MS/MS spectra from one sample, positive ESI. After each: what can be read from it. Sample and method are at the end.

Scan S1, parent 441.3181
{70.0658, 70} (C4H8N+); {72.0814, 126} (C4H10N+); {82.0657, 77} (C5H8N+); {84.0813, 33}; {86.0970, 999} (C5H12N+); {98.0843, 80}; {99.0921, 439} (C5H11N2+); {100.0761, 96} (C5H10NO+); {141.1134, 85} (C6H13N4+); {142.0978, 48} (C6H12N3O+); {142.1227, 128} (C8H16NO+); {167.1543, 43} (C10H19N2+); {170.1175, 39}; {195.1490, 39}; {212.1757, 70} (C11H22N3O+); {381.2861, 121} (C20H37N4O3+ (loss of CH4N2O)); {423.3079, 453} (C21H39N6O3+ (loss of H2O)); {441.3184, 282} (C21H41N6O4+ (precursor))
Annotation: Likely Leupeptin Pr-LL, CCC(=O)NC(CC(C)C)C(=O)NC(CC(C)C)C(=O)NC(C=O)CCCNC(=N)N or a close isomer (C21H40N6O4, [M+H]+). Confidence 0.85. tR 8.1 min.

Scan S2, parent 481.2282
{70.0298, 65} (C3H4NO+); {70.0659, 999} (C4H8N+); {71.0694, 53}; {72.0815, 400} (C4H10N+); {74.0610, 61} (C3H8NO+); {84.0450, 163} (C4H6NO+); {84.0814, 606} (C5H10N+); {86.0970, 969} (C5H12N+); {88.0400, 83} (C3H6NO2+); {102.0555, 103} (C4H8NO2+); {106.0503, 82} (C3H8NO3+); {110.0717, 256} (C5H8N3+); {112.0874, 123} (C5H10N3+); {116.0709, 256} (C5H10NO2+); {120.0811, 582} (C8H10N+); {123.0815, 49} (C8H11O+); {129.1026, 163} (C6H13N2O+); {130.0504, 68} (C5H8NO3+); {130.0657, 48} (C9H8N+); {130.0865, 98} (C6H12NO2+); {136.0759, 121} (C8H10NO+); {146.0603, 48} (C9H8NO+); {156.0777, 97} (C6H10N3O2+); {162.0921, 54} (C10H12NO+); {166.0864, 198} (C9H12NO2+); {175.0724, 50} (C6H11N2O4+); {175.1227, 122} (C11H15N2+); {203.0668, 72} (C7H11N2O5+); {213.1248, 67}; {229.1192, 65} (C10H17N2O4+); {235.1095, 61}; {250.0925, 48} (C9H16NO7+); {253.1200, 63}; {316.1513, 61} (C13H22N3O6+); {350.1349, 51} (C16H20N3O6+); {368.1475, 49}
Annotation: Likely formula C22H32N4O8 ([M+H]+, ion C22H33N4O8+). This scan alone may not settle the call. Confidence 0.78. tR 8.1 min.

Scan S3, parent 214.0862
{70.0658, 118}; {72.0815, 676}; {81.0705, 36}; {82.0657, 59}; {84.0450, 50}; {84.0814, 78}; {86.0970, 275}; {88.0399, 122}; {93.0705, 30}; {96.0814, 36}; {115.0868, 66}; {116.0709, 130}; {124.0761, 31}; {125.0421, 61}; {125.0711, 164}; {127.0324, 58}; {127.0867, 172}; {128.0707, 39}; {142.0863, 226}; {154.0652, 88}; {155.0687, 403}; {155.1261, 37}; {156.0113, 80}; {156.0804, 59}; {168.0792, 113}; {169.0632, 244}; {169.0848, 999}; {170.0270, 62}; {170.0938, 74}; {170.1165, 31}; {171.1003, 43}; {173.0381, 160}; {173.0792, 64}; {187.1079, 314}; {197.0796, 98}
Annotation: Tentative composition C13H12NO2+. Much of the strong signal is not assigned to this ion. tR 8.1 min.

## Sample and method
Species: Streptomyces cattleya
Instrument: Q Exactive
Extract: PBS
Medium: R5A
Genotype: wild type
Study: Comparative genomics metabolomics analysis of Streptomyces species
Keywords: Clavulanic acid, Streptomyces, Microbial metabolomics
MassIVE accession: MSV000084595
